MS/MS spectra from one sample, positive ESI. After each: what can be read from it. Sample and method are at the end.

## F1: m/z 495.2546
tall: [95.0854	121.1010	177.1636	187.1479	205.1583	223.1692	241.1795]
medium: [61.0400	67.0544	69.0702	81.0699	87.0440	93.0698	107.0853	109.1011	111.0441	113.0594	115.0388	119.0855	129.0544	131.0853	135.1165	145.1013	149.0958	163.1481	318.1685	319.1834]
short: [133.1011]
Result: Ranked ion formulas (unconfirmed): C21H39N2O11+, score 0.53. If C21H39N2O11+: main product ions: 318.1685 C18H24NO4+, 241.1795 C14H25O3+, 223.1692 C14H23O2+, 205.1583 C14H21O+, 187.1479 C14H19+, 177.1636 C13H21+, 163.1481 C12H19+, 149.0958 C10H13O+, 145.1013 C11H13+, 135.1165 C10H15+, 133.1011 C10H13+, 131.0853 C10H11+, 129.0544 C6H9O3+, 121.1010 C9H13+, 119.0855 C9H11+, 115.0388 C5H7O3+, 113.0594 C6H9O2+, 111.0441 C6H7O2+, 109.1011 C8H13+, 107.0853 C8H11+, 95.0854 C7H11+, 93.0698 C7H9+, 87.0440 C4H7O2+, 81.0699 C6H9+, 69.0702 C5H9+, 67.0544 C5H7+. It comes off at 4.0 min.

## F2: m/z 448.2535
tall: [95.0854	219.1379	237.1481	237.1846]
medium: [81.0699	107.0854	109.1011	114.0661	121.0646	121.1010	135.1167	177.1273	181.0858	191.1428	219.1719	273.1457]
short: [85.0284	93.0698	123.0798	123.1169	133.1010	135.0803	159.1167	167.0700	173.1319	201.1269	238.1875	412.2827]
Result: Likely formula C21H34O9 ([M+NH4]+, ion C21H38NO9+). Estimated probability 0.81. It comes off at 4.0 min.
Peak assignments: 81.0699 = C6H9+; 85.0284 = C4H5O2+; 93.0698 = C7H9+; 95.0854 = C7H11+; 107.0854 = C8H11+; 109.1011 = C8H13+; 121.0646 = C8H9O+; 121.1010 = C9H13+; 123.0798 = C8H11O+; 123.1169 = C9H15+; 133.1010 = C10H13+; 135.0803 = C9H11O+; 135.1167 = C10H15+; 159.1167 = C12H15+; 167.0700 = C9H11O3+; 173.1319 = C13H17+; 177.1273 = C12H17O+; 181.0858 = C10H13O3+; 191.1428 = C13H19O+; 201.1269 = C14H17O+; 219.1379 = C14H19O2+; 237.1481 = C14H21O3+; 237.1846 = C15H25O2+

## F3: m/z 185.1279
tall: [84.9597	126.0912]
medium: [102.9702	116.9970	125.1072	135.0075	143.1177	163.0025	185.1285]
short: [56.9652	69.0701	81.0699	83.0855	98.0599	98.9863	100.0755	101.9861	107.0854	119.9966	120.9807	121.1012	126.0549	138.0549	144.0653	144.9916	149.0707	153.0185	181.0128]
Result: Likely formula C9H16N2O2 ([M+H]+, ion C9H17N2O2+). Estimated probability 0.76. It comes off at 4.0 min.
Peak assignments: 98.0599 = C5H8NO+; 100.0755 = C5H10NO+; 107.0854 = C8H11+; 125.1072 = C7H13N2+; 126.0549 = C6H8NO2+; 126.0912 = C7H12NO+; 143.1177 = C7H15N2O+; 185.1285 = precursor
Candidates for C9H16N2O2 [M+H]+, with the chance of each: N-[3-(2-oxopyrrolidin-1-yl)propyl]acetamide, CC(=O)NCCCN1CCCC1=O (46%); none of these (54%)

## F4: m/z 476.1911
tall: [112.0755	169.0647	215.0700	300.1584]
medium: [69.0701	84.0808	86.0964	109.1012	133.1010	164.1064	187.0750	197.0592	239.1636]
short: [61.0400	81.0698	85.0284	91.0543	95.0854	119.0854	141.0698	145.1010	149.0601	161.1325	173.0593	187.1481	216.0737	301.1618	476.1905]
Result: Likely formula C24H29NO9 ([M+H]+, ion C24H30NO9+). Estimated probability 0.82. It comes off at 4.0 min.
Peak assignments: 69.0701 = C5H9+; 81.0698 = C6H9+; 84.0808 = C5H10N+; 85.0284 = C4H5O2+; 86.0964 = C5H12N+; 91.0543 = C7H7+; 95.0854 = C7H11+; 109.1012 = C8H13+; 112.0755 = C6H10NO+; 119.0854 = C9H11+; 133.1010 = C10H13+; 141.0698 = C11H9+; 145.1010 = C11H13+; 149.0601 = C9H9O2+; 161.1325 = C12H17+; 164.1064 = C10H14NO+; 169.0647 = C12H9O+; 173.0593 = C11H9O2+; 187.0750 = C12H11O2+; 187.1481 = C14H19+; 197.0592 = C13H9O2+; 215.0700 = C13H11O3+; 239.1636 = C14H23O3+; 300.1584 = C18H22NO3+; 476.1905 = precursor

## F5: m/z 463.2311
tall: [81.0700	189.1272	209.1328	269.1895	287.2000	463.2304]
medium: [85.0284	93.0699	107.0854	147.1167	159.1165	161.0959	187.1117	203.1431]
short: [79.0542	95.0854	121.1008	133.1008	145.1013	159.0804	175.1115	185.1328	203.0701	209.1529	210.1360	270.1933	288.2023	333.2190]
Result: Likely formula C25H34O8 ([M+H]+, ion C25H35O8+). Estimated probability 0.74. It comes off at 4.0 min.
Peak assignments: 79.0542 = C6H7+; 81.0700 = C6H9+; 85.0284 = C4H5O2+; 93.0699 = C7H9+; 95.0854 = C7H11+; 107.0854 = C8H11+; 121.1008 = C9H13+; 133.1008 = C10H13+; 145.1013 = C11H13+; 147.1167 = C11H15+; 159.0804 = C11H11O+; 159.1165 = C12H15+; 161.0959 = C11H13O+; 175.1115 = C12H15O+; 185.1328 = C14H17+; 187.1117 = C13H15O+; 189.1272 = C13H17O+; 203.0701 = C12H11O3+; 203.1431 = C14H19O+; 209.1328 = C16H17+; 209.1529 = C13H21O2+; 269.1895 = C19H25O+; 287.2000 = C19H27O2+; 463.2304 = precursor
Candidates for C25H34O8 [M+H]+, with the chance of each: 6-dehydrotestosterone 17-glucosiduronic acid, CC12CCC(=O)C=C1C=CC1C2CCC2(C)C(OC3OC(C(=O)O)C(O)C(O)C3O)CCC12 (7%); CC12CCC3C(CC=C4C=C(OC5OC(C(=O)O)C(O)C(O)C5O)CCC43C)C1CCC2=O (5%); none of these (88%)

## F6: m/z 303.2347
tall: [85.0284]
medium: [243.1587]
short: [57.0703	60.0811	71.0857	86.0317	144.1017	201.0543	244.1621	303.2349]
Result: Ranked ion formulas (unconfirmed): C17H35O2S+, score 0.28. Fragments with one fitting formula: 85.0284 C4H5O2+, 71.0857 C5H11+, 60.0811 C3H10N+. Often a marker: 85.0284 (the acylcarnitine marker); isomers are possible. It comes off at 4.0 min.

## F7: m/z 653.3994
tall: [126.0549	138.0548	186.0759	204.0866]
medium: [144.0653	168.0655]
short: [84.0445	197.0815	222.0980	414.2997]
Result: Tentatively CC(=O)NC1C(OC2CCC3(C)C(C2)CC(O)C2C3CCC3(C)C(C(C)CCC(=O)NCC(=O)O)CCC23)OC(CO)C(O)C1O or a related isomer (C34H56N2O10, [M+H]+). Estimated probability 0.51. It comes off at 4.1 min.
Peak assignments: 84.0445 = C4H6NO+; 126.0549 = C6H8NO2+; 138.0548 = C7H8NO2+; 144.0653 = C6H10NO3+; 168.0655 = C8H10NO3+; 186.0759 = C8H12NO4+; 204.0866 = C8H14NO5+; 222.0980 = C8H16NO6+
Candidates for C34H56N2O10 [M+H]+, with the chance of each: CC(=O)NC1C(OC2CC3CC(O)CCC3(C)C3CCC4(C)C(C(C)CCC(=O)NCC(=O)O)CCC4C23)OC(CO)C(O)C1O (30%); CC(=O)NC1C(OC2CCC3(C)C(C2)CC(O)C2C3CCC3(C)C(C(C)CCC(=O)NCC(=O)O)CCC23)OC(CO)C(O)C1O (20%); none of these (50%)

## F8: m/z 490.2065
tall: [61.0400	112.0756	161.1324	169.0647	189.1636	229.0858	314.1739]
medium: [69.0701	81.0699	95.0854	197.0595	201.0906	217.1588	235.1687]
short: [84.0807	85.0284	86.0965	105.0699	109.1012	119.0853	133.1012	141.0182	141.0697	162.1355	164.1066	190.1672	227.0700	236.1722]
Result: Likely formula C25H31NO9 ([M+H]+, ion C25H32NO9+). A better scan would help confirm this. Estimated probability 0.83. It comes off at 4.1 min.
Peak assignments: 69.0701 = C5H9+; 81.0699 = C6H9+; 84.0807 = C5H10N+; 85.0284 = C4H5O2+; 86.0965 = C5H12N+; 95.0854 = C7H11+; 105.0699 = C8H9+; 109.1012 = C8H13+; 112.0756 = C6H10NO+; 119.0853 = C9H11+; 133.1012 = C10H13+; 141.0182 = C6H5O4+; 141.0697 = C11H9+; 161.1324 = C12H17+; 164.1066 = C10H14NO+; 169.0647 = C12H9O+; 189.1636 = C14H21+; 197.0595 = C13H9O2+; 201.0906 = C13H13O2+; 217.1588 = C15H21O+; 227.0700 = C14H11O3+; 229.0858 = C14H13O3+; 235.1687 = C15H23O2+; 314.1739 = C19H24NO3+
Candidates for C25H31NO9 [M+H]+, with the chance of each: COc1cc(C=CC=CC=CC(=O)N2CCCCC2)ccc1OC1OC(C(=O)O)C(O)C(O)C1O (in silico) (12%); none of these (88%)

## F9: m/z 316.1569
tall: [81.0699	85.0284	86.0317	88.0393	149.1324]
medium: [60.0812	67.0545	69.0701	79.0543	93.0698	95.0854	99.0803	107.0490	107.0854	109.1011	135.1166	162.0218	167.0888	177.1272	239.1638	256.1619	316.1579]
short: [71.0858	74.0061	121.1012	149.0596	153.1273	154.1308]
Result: Ion formula probably C15H26NO4S+. Estimated probability 0.63. It comes off at 4.1 min.
Peak assignments: 60.0812 = C3H10N+; 67.0545 = C5H7+; 69.0701 = C5H9+; 71.0858 = C5H11+; 74.0061 = C2H4NS+; 79.0543 = C6H7+; 81.0699 = C6H9+; 85.0284 = C4H5O2+; 88.0393 = C3H6NO2+; 93.0698 = C7H9+; 95.0854 = C7H11+; 99.0803 = C6H11O+; 107.0490 = C7H7O+; 107.0854 = C8H11+; 109.1011 = C8H13+; 121.1012 = C9H13+; 135.1166 = C10H15+; 149.0596 = C9H9O2+; 149.1324 = C11H17+; 153.1273 = C10H17O+; 162.0218 = C5H8NO3S+; 167.0888 = C10H15S+; 177.1272 = C12H17O+; 239.1638 = C14H23O3+; 316.1579 = precursor

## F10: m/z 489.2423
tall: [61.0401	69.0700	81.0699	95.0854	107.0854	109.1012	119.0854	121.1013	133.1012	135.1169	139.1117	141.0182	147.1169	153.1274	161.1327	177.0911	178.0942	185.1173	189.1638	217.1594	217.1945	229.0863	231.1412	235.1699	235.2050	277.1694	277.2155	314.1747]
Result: Ranked ion formulas (unconfirmed): C22H37N2O10+, score 0.13. Fragments with one fitting formula: 161.1327 C12H17+, 153.1274 C10H17O+, 147.1169 C11H15+, 141.0182 C6H5O4+, 139.1117 C9H15O+, 135.1169 C10H15+, 133.1012 C10H13+, 121.1013 C9H13+, 119.0854 C9H11+, 109.1012 C8H13+, 107.0854 C8H11+, 95.0854 C7H11+, 81.0699 C6H9+, 69.0700 C5H9+. It comes off at 4.1 min.

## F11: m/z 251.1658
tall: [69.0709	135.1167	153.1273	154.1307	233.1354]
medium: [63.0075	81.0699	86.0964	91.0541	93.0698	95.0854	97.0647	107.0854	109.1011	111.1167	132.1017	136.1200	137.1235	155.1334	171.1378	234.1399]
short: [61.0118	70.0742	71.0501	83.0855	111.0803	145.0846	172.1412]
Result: Fragments with one fitting formula: 171.1378 C10H19O2+, 153.1273 C10H17O+, 135.1167 C10H15+, 111.1167 C8H15+, 111.0803 C7H11O+, 109.1011 C8H13+, 107.0854 C8H11+, 97.0647 C6H9O+, 95.0854 C7H11+, 93.0698 C7H9+, 91.0541 C7H7+, 83.0855 C6H11+, 81.0699 C6H9+. It comes off at 4.1 min.

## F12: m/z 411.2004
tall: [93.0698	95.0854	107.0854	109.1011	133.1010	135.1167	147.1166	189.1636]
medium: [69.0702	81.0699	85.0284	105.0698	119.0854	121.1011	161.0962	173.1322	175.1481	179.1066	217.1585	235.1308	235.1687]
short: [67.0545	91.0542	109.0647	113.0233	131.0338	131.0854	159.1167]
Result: Ion formula probably C21H31O8+. Estimated probability 0.81. It comes off at 4.1 min.
Peak assignments: 67.0545 = C5H7+; 69.0702 = C5H9+; 81.0699 = C6H9+; 85.0284 = C4H5O2+; 91.0542 = C7H7+; 93.0698 = C7H9+; 95.0854 = C7H11+; 105.0698 = C8H9+; 107.0854 = C8H11+; 109.0647 = C7H9O+; 109.1011 = C8H13+; 113.0233 = C5H5O3+; 119.0854 = C9H11+; 121.1011 = C9H13+; 131.0338 = C5H7O4+; 131.0854 = C10H11+; 133.1010 = C10H13+; 135.1167 = C10H15+; 147.1166 = C11H15+; 159.1167 = C12H15+; 161.0962 = C11H13O+; 173.1322 = C13H17+; 175.1481 = C13H19+; 179.1066 = C11H15O2+; 189.1636 = C14H21+; 217.1585 = C15H21O+; 235.1687 = C15H23O2+

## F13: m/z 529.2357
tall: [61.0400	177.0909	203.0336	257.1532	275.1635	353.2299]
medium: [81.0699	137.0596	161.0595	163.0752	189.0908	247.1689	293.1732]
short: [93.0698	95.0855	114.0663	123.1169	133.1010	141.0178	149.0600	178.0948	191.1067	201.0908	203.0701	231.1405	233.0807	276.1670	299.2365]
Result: Ranked ion formulas (unconfirmed): C28H37N2O6S+, score 0.40. Fragments with one fitting formula: 133.1010 C10H13+, 123.1169 C9H15+, 114.0663 C4H8N3O+, 93.0698 C7H9+, 81.0699 C6H9+. It comes off at 4.1 min.

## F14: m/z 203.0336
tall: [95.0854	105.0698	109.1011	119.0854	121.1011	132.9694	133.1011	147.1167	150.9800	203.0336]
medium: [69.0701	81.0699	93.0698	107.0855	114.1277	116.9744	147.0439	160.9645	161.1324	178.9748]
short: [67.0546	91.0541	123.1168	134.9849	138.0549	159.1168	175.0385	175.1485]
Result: Ion formula C11H7O4+; adduct and structure open. Possibly formed in the source. Some main peaks are unassigned, so the spectrum may be mixed. It comes off at 4.1 min.

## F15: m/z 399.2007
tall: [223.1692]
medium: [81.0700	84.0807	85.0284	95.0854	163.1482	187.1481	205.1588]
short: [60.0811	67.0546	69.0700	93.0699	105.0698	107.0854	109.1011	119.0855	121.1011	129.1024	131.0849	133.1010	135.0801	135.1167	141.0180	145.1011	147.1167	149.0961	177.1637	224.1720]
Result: Mass differences fit C6H8O6 to 223.1692. Fragments with one fitting formula: 163.1482 C12H19+, 145.1011 C11H13+, 135.1167 C10H15+, 135.0801 C9H11O+, 133.1010 C10H13+, 131.0849 C10H11+, 129.1024 C6H13N2O+, 121.1011 C9H13+, 119.0855 C9H11+, 109.1011 C8H13+, 107.0854 C8H11+, 95.0854 C7H11+, 93.0699 C7H9+, 85.0284 C4H5O2+, 84.0807 C5H10N+, 81.0700 C6H9+, 60.0811 C3H10N+. Often a marker: 85.0284 (the acylcarnitine marker); isomers are possible. It comes off at 4.1 min.

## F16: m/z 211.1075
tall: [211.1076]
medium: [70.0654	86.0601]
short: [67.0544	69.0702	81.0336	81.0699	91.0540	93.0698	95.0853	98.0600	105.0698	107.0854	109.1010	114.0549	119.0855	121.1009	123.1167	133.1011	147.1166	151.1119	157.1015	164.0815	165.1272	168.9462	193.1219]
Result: Tentatively Cyclic-Pro-hyp, O=C1C2CC(O)CN2C(=O)C2CCCN12 or a related isomer (C10H14N2O3, [M+H]+). Estimated probability 0.57. It comes off at 4.1 min.
Peak assignments: 67.0544 = C5H7+; 69.0702 = C5H9+; 70.0654 = C4H8N+; 81.0699 = C6H9+; 86.0601 = C4H8NO+; 95.0853 = C7H11+; 98.0600 = C5H8NO+; 105.0698 = C8H9+; 107.0854 = C8H11+; 109.1010 = C8H13+; 114.0549 = C5H8NO2+; 119.0855 = C9H11+; 121.1009 = C9H13+; 123.1167 = C9H15+; 211.1076 = precursor
Candidates for C10H14N2O3 [M+H]+, with the chance of each: Cyclic-Pro-hyp, O=C1C2CC(O)CN2C(=O)C2CCCN12 (57%); none of these (43%)

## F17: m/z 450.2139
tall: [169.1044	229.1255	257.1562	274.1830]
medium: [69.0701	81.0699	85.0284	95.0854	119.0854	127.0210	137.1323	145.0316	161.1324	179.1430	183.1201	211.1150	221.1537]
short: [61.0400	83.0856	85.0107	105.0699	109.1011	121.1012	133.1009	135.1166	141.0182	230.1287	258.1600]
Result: Ranked ion formulas (unconfirmed): C20H36NO8S+, score 0.12. Mass differences fit C6H8O6 to 274.1830. Fragments with one fitting formula: 161.1324 C12H17+, 141.0182 C6H5O4+, 137.1323 C10H17+, 135.1166 C10H15+, 133.1009 C10H13+, 121.1012 C9H13+, 119.0854 C9H11+, 109.1011 C8H13+, 95.0854 C7H11+, 85.0284 C4H5O2+, 83.0856 C6H11+, 81.0699 C6H9+, 69.0701 C5H9+. It comes off at 4.2 min.

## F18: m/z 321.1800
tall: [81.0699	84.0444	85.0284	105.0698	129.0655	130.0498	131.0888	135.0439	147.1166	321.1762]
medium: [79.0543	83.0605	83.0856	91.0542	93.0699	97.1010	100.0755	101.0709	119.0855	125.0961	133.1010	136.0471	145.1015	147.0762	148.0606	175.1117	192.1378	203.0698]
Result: Ion formula probably C17H25N2O4+. This spectrum alone may not be enough to confirm it. Estimated probability 0.58. It comes off at 4.2 min.
Peak assignments: 79.0543 = C6H7+; 81.0699 = C6H9+; 83.0605 = C4H7N2+; 83.0856 = C6H11+; 84.0444 = C4H6NO+; 85.0284 = C4H5O2+; 91.0542 = C7H7+; 93.0699 = C7H9+; 97.1010 = C7H13+; 100.0755 = C5H10NO+; 101.0709 = C4H9N2O+; 105.0698 = C8H9+; 119.0855 = C9H11+; 125.0961 = C8H13O+; 129.0655 = C5H9N2O2+; 130.0498 = C5H8NO3+; 133.1010 = C10H13+; 135.0439 = C8H7O2+; 145.1015 = C11H13+; 147.0762 = C5H11N2O3+; 147.1166 = C11H15+; 148.0606 = C5H10NO4+; 175.1117 = C12H15O+; 192.1378 = C12H18NO+; 203.0698 = C12H11O3+

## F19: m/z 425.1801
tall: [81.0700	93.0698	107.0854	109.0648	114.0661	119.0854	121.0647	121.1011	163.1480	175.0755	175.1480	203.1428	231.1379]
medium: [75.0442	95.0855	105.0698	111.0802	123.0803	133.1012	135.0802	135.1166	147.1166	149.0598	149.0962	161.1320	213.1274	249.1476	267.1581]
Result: Ion formula probably C21H29O9+. Estimated probability 0.89. It comes off at 4.2 min.
Peak assignments: 75.0442 = C3H7O2+; 81.0700 = C6H9+; 93.0698 = C7H9+; 95.0855 = C7H11+; 105.0698 = C8H9+; 107.0854 = C8H11+; 109.0648 = C7H9O+; 111.0802 = C7H11O+; 119.0854 = C9H11+; 121.0647 = C8H9O+; 121.1011 = C9H13+; 123.0803 = C8H11O+; 133.1012 = C10H13+; 135.0802 = C9H11O+; 135.1166 = C10H15+; 147.1166 = C11H15+; 149.0598 = C9H9O2+; 149.0962 = C10H13O+; 161.1320 = C12H17+; 163.1480 = C12H19+; 175.0755 = C11H11O2+; 175.1480 = C13H19+; 203.1428 = C14H19O+; 213.1274 = C15H17O+; 231.1379 = C15H19O2+; 249.1476 = C15H21O3+; 267.1581 = C15H23O4+

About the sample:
Organism: Homo sapiens
Instrument: Q Exactive
Preparation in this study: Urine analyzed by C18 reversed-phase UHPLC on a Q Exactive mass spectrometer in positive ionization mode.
Clinical group: healthy
Material: urine
Method: C18 RP-UHPLC positive mode, Q Exactive
Data set: SEED Grants - - Urine
Tags: GNPS, Urine, SEED Grants, Metabolomics
MassIVE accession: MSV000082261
